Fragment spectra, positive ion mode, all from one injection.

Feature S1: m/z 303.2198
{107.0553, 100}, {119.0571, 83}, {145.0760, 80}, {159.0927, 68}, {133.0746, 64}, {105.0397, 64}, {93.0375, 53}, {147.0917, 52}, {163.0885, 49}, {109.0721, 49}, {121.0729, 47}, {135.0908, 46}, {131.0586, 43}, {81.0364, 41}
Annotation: By mass alone: 147.0917 C9H11N2+, 145.0760 C9H9N2+. Retention time: 325 s.

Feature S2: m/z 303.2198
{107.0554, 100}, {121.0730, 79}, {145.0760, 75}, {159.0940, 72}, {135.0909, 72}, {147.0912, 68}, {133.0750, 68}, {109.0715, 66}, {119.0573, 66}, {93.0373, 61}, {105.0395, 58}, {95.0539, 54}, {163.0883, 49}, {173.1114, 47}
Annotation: By mass alone: 145.0760 C9H9N2+. Retention time: 326 s.

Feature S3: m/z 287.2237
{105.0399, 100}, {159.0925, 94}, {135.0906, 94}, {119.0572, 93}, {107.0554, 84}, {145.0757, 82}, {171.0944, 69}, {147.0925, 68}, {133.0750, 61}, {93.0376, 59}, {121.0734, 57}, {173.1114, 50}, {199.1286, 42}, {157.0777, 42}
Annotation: By mass alone: 145.0757 C9H9N2+. Retention time: 327 s.

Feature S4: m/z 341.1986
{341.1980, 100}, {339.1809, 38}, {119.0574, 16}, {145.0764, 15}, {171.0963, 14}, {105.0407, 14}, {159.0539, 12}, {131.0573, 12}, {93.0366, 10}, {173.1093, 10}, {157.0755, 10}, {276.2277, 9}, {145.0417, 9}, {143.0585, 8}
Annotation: By mass alone: 157.0755 C10H9N2+, 145.0764 C9H9N2+. Retention time: 327 s.

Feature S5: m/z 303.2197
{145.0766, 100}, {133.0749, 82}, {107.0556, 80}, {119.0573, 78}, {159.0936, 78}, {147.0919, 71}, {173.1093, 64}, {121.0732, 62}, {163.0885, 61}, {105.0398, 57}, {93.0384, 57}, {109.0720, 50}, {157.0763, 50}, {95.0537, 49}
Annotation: By mass alone: 157.0763 C10H9N2+, 147.0919 C9H11N2+. Retention time: 328 s.

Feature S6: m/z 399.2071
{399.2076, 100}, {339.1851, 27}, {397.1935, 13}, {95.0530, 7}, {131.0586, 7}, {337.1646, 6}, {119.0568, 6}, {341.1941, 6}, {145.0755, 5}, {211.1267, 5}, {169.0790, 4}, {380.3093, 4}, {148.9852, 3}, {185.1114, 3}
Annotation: Neutral losses: C2H4O2 to 339.1851. By mass alone: 145.0755 C9H9N2+. Retention time: 329 s.

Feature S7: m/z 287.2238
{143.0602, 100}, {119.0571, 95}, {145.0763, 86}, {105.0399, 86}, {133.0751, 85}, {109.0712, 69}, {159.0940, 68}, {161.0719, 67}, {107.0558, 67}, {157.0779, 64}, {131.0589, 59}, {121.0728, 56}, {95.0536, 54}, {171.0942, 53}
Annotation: By mass alone: 145.0763 C9H9N2+, 143.0602 C9H7N2+. Retention time: 329 s.

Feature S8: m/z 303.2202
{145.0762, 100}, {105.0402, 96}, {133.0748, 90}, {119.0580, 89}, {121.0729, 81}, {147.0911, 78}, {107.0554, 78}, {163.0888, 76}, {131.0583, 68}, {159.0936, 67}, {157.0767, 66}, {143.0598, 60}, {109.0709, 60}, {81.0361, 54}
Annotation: Unassigned. Retention time: 330 s.

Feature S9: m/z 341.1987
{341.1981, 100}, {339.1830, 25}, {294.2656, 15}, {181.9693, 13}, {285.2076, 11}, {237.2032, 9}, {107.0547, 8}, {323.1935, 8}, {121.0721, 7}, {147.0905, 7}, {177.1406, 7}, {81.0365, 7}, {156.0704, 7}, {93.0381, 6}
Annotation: Unknown. Retention time: 330 s.

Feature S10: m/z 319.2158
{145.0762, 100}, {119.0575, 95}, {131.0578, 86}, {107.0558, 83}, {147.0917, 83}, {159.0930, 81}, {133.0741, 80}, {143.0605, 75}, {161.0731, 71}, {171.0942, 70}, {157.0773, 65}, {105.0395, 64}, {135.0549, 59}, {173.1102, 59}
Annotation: By mass alone: 147.0917 C9H11N2+, 145.0762 C9H9N2+, 143.0605 C9H7N2+. Retention time: 331 s.

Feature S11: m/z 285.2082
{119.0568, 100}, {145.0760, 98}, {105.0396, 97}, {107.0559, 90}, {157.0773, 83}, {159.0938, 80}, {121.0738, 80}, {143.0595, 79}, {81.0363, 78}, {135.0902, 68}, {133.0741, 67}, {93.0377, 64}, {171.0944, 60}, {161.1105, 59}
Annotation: By mass alone: 145.0760 C9H9N2+. Retention time: 332 s.

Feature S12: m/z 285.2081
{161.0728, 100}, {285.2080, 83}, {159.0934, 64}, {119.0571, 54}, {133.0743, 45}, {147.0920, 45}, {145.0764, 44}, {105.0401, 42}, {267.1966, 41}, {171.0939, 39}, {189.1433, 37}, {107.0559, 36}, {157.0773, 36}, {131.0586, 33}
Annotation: Neutral losses: H2O to 267.1966. By mass alone: 147.0920 C9H11N2+, 145.0764 C9H9N2+. Retention time: 335 s.

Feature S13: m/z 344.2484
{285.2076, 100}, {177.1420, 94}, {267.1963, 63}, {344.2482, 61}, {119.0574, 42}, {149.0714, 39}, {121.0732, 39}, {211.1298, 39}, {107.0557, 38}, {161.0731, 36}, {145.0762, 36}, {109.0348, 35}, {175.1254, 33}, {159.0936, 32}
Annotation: Not annotated. Retention time: 335 s.

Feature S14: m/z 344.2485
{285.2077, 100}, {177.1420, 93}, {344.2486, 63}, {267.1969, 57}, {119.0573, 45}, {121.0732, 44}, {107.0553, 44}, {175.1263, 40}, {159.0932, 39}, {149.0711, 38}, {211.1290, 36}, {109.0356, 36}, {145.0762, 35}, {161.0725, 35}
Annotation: Not annotated. Retention time: 336 s.

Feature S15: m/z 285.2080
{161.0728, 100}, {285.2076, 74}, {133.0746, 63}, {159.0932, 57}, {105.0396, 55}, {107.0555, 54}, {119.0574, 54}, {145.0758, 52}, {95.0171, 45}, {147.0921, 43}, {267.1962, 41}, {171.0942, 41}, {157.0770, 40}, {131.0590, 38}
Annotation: Neutral losses: H2O to 267.1962. By mass alone: 147.0921 C9H11N2+, 145.0758 C9H9N2+. Retention time: 337 s.

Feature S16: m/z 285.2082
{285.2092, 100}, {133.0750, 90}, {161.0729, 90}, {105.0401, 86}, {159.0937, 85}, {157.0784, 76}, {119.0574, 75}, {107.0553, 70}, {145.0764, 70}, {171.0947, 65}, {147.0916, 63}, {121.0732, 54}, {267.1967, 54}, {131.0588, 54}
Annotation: Neutral losses: H2O to 267.1967. By mass alone: 147.0916 C9H11N2+, 145.0764 C9H9N2+. Retention time: 339 s.

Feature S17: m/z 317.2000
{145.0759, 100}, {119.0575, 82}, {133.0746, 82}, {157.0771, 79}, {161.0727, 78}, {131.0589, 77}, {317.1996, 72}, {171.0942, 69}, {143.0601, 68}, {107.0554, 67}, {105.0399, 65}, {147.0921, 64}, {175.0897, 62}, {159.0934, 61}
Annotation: By mass alone: 147.0921 C9H11N2+, 145.0759 C9H9N2+, 143.0601 C9H7N2+. Retention time: 343 s.

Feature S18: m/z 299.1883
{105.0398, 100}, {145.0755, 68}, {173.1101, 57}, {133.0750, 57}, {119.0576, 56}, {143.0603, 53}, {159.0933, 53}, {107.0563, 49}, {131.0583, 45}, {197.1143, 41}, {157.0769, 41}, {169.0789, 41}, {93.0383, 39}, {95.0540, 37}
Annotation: By mass alone: 143.0603 C9H7N2+. Retention time: 347 s.

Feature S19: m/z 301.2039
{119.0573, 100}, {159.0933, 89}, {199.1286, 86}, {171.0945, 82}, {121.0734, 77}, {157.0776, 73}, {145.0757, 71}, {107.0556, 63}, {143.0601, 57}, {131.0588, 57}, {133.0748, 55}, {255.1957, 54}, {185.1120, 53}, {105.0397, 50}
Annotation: By mass alone: 145.0757 C9H9N2+, 143.0601 C9H7N2+. Retention time: 352 s.

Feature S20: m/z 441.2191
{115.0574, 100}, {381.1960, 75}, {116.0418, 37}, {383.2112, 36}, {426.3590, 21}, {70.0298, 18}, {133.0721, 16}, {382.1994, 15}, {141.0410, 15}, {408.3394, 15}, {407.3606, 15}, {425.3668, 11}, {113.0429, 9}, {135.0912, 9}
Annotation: Neutral losses: C2H4O2 to 381.1960. By mass alone: 135.0912 C8H11N2+. Retention time: 353 s.

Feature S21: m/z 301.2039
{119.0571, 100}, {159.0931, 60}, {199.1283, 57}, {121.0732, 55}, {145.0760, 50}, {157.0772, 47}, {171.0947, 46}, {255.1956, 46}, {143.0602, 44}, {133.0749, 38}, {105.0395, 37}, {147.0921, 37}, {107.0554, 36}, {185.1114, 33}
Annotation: By mass alone: 147.0921 C9H11N2+, 145.0760 C9H9N2+, 143.0602 C9H7N2+. Retention time: 354 s.

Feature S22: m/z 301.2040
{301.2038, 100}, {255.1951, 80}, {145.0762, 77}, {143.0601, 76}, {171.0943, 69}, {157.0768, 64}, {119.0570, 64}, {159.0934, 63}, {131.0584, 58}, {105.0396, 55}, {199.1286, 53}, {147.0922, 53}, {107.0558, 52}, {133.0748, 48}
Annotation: By mass alone: 147.0922 C9H11N2+, 145.0762 C9H9N2+, 143.0601 C9H7N2+. Retention time: 356 s.

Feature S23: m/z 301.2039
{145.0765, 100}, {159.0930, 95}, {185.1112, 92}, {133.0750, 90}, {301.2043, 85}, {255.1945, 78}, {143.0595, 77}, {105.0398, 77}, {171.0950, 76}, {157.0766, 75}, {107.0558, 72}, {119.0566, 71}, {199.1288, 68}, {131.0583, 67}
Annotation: By mass alone: 145.0765 C9H9N2+. Retention time: 358 s.

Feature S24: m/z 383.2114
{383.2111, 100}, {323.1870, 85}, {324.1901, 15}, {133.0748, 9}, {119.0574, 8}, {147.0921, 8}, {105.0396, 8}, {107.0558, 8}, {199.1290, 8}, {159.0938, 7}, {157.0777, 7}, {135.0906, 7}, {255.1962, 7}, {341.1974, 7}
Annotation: By mass alone: 147.0921 C9H11N2+. Retention time: 359 s.

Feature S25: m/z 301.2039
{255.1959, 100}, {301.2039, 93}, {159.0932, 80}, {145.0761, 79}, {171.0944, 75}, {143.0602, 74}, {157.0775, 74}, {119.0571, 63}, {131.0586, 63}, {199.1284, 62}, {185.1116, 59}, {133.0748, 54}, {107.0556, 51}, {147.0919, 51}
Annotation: By mass alone: 147.0919 C9H11N2+, 145.0761 C9H9N2+, 143.0602 C9H7N2+. Retention time: 359 s.

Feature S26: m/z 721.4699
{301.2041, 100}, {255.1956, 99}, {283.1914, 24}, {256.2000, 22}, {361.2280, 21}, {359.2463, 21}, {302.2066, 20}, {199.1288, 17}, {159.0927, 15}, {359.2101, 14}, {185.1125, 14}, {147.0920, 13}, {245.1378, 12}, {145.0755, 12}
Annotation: By mass alone: 147.0920 C9H11N2+, 145.0755 C9H9N2+. Retention time: 362 s.

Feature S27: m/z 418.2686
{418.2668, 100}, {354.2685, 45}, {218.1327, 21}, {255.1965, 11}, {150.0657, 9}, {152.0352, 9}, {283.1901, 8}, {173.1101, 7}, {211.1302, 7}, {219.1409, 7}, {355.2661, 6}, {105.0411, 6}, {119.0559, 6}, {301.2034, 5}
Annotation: By mass alone: 150.0657 C7H8N3O+. Retention time: 365 s.

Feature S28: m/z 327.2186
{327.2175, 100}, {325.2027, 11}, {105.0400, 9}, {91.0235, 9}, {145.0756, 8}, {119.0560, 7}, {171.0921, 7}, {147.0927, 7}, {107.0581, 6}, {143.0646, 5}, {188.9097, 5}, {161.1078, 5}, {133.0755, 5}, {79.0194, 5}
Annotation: By mass alone: 171.0921 C11H11N2+, 161.1078 C10H13N2+, 145.0756 C9H9N2+, 133.0755 C8H9N2+. Retention time: 370 s.

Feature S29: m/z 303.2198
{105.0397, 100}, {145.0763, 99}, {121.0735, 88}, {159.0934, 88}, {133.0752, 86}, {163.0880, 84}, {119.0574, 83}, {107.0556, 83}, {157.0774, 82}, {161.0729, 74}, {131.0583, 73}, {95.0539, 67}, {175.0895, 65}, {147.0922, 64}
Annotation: By mass alone: 147.0922 C9H11N2+, 145.0763 C9H9N2+. Retention time: 372 s.

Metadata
Species: Sarcophyton glaucum
Mass spectrometer: maXis
Preparation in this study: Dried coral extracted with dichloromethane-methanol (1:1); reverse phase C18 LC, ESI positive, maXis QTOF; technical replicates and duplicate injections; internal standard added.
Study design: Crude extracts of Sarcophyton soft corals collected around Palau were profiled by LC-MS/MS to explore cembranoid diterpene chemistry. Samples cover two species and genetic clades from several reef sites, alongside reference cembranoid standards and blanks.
Latitude and longitude as deposited: 7.31 N, 134.52 E
Strain: S. glaucum clade F
Method: C18 reverse phase, ESI positive, maXis
Setting: KB Channel
Extract: dichloromethane-methanol (1:1)
Material: soft coral crude extract
Study: Sarcophyton coral samples from Palau
Repository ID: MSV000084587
